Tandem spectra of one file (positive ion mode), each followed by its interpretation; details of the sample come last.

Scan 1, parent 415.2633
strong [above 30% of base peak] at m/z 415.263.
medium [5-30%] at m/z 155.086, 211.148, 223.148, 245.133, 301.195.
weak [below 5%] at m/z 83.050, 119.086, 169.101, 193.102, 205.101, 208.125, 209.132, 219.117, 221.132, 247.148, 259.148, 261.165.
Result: Ranked ion formulas (unconfirmed): C29H35O2+ (score 0.86, explains 89%). Under C29H35O2+: assigned ions: 301.195 C23H25+, 261.165 C20H21+, 259.148 C20H19+, 247.148 C19H19+, 245.133 C19H17+, 223.148 C17H19+, 221.132 C17H17+, 219.117 C17H15+, 211.148 C16H19+, 209.132 C16H17+, 205.101 C16H13+, 193.102 C15H13+, 169.101 C13H13+, 155.086 C12H11+, 119.086 C9H11+, 83.050 C5H7O+. Collision energy 27.5.

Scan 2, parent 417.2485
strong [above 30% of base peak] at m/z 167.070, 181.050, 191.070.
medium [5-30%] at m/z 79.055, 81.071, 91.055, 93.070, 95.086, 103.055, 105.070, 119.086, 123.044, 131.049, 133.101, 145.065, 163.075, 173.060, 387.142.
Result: Tentative composition C21H37O8+. Collision energy 27.5.
Peak formulas, by exact mass: 191.070 C11H11O3+ | 181.050 C9H9O4+ | 173.060 C11H9O2+ | 167.070 C9H11O3+ | 163.075 C10H11O2+ | 145.065 C10H9O+ | 133.101 C10H13+ | 131.049 C9H7O+ | 123.044 C7H7O2+ | 119.086 C9H11+ | 105.070 C8H9+ | 103.055 C8H7+ | 95.086 C7H11+ | 93.070 C7H9+ | 91.055 C7H7+ | 81.071 C6H9+ | 79.055 C6H7+

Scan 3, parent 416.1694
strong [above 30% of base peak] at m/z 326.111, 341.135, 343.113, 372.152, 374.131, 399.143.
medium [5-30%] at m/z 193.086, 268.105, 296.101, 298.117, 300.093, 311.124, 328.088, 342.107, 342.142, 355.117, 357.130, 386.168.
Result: Losses from the precursor: NH3 to 399.143. Collision energy 27.5.

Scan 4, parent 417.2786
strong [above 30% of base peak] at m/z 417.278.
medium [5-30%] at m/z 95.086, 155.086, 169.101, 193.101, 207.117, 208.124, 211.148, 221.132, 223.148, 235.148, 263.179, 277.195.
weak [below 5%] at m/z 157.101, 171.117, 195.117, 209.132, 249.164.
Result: Tentative composition C29H37O2+. Collision energy 27.5.
Peak formulas, by exact mass: 417.278 C29H37O2+ precursor | 277.195 C21H25+ (loss of C8H12O2) | 263.179 C20H23+ (loss of C9H14O2) | 249.164 C19H21+ (loss of C10H16O2) | 235.148 C18H19+ (loss of C11H18O2) | 223.148 C17H19+ (loss of C12H18O2) | 221.132 C17H17+ (loss of C12H20O2) | 211.148 C16H19+ | 209.132 C16H17+ | 208.124 C16H16+• | 207.117 C16H15+ | 195.117 C15H15+ | 193.101 C15H13+ | 171.117 C13H15+ | 169.101 C13H13+ | 157.101 C12H13+ | 155.086 C12H11+ | 95.086 C7H11+

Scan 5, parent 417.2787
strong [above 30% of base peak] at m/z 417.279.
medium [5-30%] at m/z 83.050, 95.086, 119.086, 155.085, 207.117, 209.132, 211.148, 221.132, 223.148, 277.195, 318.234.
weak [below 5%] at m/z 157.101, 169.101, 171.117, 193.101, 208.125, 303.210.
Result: Tentative composition C29H37O2+. Collision energy 27.5.
Peak formulas, by exact mass: 417.279 C29H37O2+ precursor | 318.234 C24H30+• | 277.195 C21H25+ (loss of C8H12O2) | 223.148 C17H19+ (loss of C12H18O2) | 221.132 C17H17+ (loss of C12H20O2) | 211.148 C16H19+ | 209.132 C16H17+ | 208.125 C16H16+• | 207.117 C16H15+ | 193.101 C15H13+ | 171.117 C13H15+ | 169.101 C13H13+ | 157.101 C12H13+ | 155.085 C12H11+ | 119.086 C9H11+ | 95.086 C7H11+ | 83.050 C5H7O+

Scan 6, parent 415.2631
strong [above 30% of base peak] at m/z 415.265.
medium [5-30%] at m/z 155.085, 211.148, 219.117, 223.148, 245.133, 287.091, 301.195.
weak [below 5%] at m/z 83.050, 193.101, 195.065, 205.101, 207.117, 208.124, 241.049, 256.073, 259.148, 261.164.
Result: Fragments with one fitting formula: 155.085 C12H11+, 83.050 C5H7O+. Collision energy 27.5.

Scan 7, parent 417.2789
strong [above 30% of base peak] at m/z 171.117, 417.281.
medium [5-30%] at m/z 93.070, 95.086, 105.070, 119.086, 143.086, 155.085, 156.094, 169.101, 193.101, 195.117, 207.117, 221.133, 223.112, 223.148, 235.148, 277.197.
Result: Tentative composition C29H37O2+. Collision energy 27.5.
Peak formulas, by exact mass: 417.281 C29H37O2+ precursor | 235.148 C18H19+ (loss of C11H18O2) | 223.148 C17H19+ (loss of C12H18O2) | 223.112 C16H15O+ (loss of C13H22O) | 221.133 C17H17+ (loss of C12H20O2) | 207.117 C16H15+ | 195.117 C15H15+ | 193.101 C15H13+ | 171.117 C13H15+ | 169.101 C13H13+ | 156.094 C12H12+• | 155.085 C12H11+ | 143.086 C11H11+ | 119.086 C9H11+ | 105.070 C8H9+ | 95.086 C7H11+ | 93.070 C7H9+

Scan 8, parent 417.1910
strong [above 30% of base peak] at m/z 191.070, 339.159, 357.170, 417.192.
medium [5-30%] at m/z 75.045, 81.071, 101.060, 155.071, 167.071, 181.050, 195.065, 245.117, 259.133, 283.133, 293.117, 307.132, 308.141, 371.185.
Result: Likely formula C23H28O7 ([M+H]+, ion C23H29O7+). Collision energy 27.5.
Peak formulas, by exact mass: 417.192 C23H29O7+ precursor | 371.185 C22H27O5+ (loss of CH2O2) | 357.170 C21H25O5+ (loss of C2H4O2) | 339.159 C21H23O4+ (loss of C2H6O3) | 308.141 C20H20O3+• | 283.133 C18H19O3+ (loss of C5H10O4) | 259.133 C16H19O3+ (loss of C7H10O4) | 195.065 C10H11O4+ | 191.070 C11H11O3+ | 181.050 C9H9O4+ | 167.071 C9H11O3+ | 155.071 C8H11O3+ | 101.060 C5H9O2+ | 81.071 C6H9+ | 75.045 C3H7O2+

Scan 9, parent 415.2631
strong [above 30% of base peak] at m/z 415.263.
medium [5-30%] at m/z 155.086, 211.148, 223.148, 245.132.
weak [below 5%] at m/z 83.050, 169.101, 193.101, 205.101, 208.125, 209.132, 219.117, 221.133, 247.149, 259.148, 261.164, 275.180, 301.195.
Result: Ranked ion formulas (unconfirmed): C29H35O2+ (score 0.88, explains 92%). Under C29H35O2+: main product ions: 301.195 C23H25+, 275.180 C21H23+, 261.164 C20H21+, 259.148 C20H19+, 247.149 C19H19+, 245.132 C19H17+, 223.148 C17H19+, 221.133 C17H17+, 219.117 C17H15+, 211.148 C16H19+, 209.132 C16H17+, 205.101 C16H13+, 193.101 C15H13+, 169.101 C13H13+, 155.086 C12H11+, 83.050 C5H7O+. Collision energy 27.5.

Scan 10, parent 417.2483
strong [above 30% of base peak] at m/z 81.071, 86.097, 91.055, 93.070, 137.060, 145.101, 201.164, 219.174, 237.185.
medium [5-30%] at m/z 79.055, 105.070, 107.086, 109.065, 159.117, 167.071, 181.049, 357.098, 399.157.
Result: Losses from the precursor: C6H12O6 to 237.185. Fragments with one fitting formula: 167.071 C9H11O3+, 159.117 C12H15+, 145.101 C11H13+, 109.065 C7H9O+, 107.086 C8H11+, 105.070 C8H9+, 93.070 C7H9+, 91.055 C7H7+, 86.097 C5H12N+, 79.055 C6H7+. Often a marker: 91.055 (benzyl or tropylium), 86.097 (leucine or isoleucine immonium); isomers are possible. Collision energy 27.5.

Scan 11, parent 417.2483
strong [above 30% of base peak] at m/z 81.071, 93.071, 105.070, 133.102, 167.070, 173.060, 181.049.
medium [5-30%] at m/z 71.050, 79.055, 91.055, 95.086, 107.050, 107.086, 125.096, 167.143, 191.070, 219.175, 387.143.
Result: Likely formula C21H36O8 ([M+H]+, ion C21H37O8+). Collision energy 27.5.
Peak formulas, by exact mass: 219.175 C15H23O+ (loss of C6H14O7) | 191.070 C11H11O3+ | 181.049 C9H9O4+ | 173.060 C11H9O2+ | 167.143 C11H19O+ | 167.070 C9H11O3+ | 133.102 C10H13+ | 125.096 C8H13O+ | 107.086 C8H11+ | 107.050 C7H7O+ | 105.070 C8H9+ | 95.086 C7H11+ | 93.071 C7H9+ | 91.055 C7H7+ | 81.071 C6H9+ | 79.055 C6H7+ | 71.050 C4H7O+

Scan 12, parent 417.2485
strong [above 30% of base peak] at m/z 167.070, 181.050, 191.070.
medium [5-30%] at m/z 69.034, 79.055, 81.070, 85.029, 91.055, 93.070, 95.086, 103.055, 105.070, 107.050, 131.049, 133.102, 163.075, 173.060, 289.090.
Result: Tentative composition C21H37O8+. Collision energy 27.5.
Peak formulas, by exact mass: 191.070 C11H11O3+ | 181.050 C9H9O4+ | 173.060 C11H9O2+ | 167.070 C9H11O3+ | 163.075 C10H11O2+ | 133.102 C10H13+ | 131.049 C9H7O+ | 107.050 C7H7O+ | 105.070 C8H9+ | 103.055 C8H7+ | 95.086 C7H11+ | 93.070 C7H9+ | 91.055 C7H7+ | 85.029 C4H5O2+ | 81.070 C6H9+ | 79.055 C6H7+ | 69.034 C4H5O+

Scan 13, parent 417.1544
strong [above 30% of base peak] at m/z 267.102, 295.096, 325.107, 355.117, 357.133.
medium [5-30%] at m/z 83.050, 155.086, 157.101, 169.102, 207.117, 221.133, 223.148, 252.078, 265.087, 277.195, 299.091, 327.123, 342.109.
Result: Likely formula C22H24O8 ([M+H]+, ion C22H25O8+). Collision energy 27.5.
Peak formulas, by exact mass: 357.133 C20H21O6+ (loss of C2H4O2) | 327.123 C19H19O5+ (loss of C3H6O3) | 325.107 C19H17O5+ (loss of C3H8O3) | 299.091 C17H15O5+ (loss of C5H10O3) | 267.102 C17H15O3+ (loss of C5H10O5) | 265.087 C17H13O3+ (loss of C5H12O5) | 252.078 C16H12O3+• | 223.148 C17H19+ (loss of C5H6O8) | 221.133 C17H17+ (loss of C5H8O8) | 207.117 C16H15+ | 169.102 C13H13+ | 157.101 C12H13+ | 155.086 C12H11+ | 83.050 C5H7O+

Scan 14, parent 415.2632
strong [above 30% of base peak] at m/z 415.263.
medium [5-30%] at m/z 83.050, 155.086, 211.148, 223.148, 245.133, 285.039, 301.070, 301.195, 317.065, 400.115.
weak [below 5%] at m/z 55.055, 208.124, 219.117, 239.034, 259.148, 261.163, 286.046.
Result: Fragments with one fitting formula: 155.086 C12H11+. Collision energy 27.5.

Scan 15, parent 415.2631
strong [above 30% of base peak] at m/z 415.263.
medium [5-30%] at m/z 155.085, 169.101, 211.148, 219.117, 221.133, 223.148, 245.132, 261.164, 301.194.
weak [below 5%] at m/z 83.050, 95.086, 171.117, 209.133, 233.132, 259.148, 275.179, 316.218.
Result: Fragments with one fitting formula: 171.117 C13H15+, 169.101 C13H13+, 155.085 C12H11+, 95.086 C7H11+. Collision energy 27.5.

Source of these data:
Species named by the depositors: Schisandra chinensis
Instrument: Q Exactive
Project: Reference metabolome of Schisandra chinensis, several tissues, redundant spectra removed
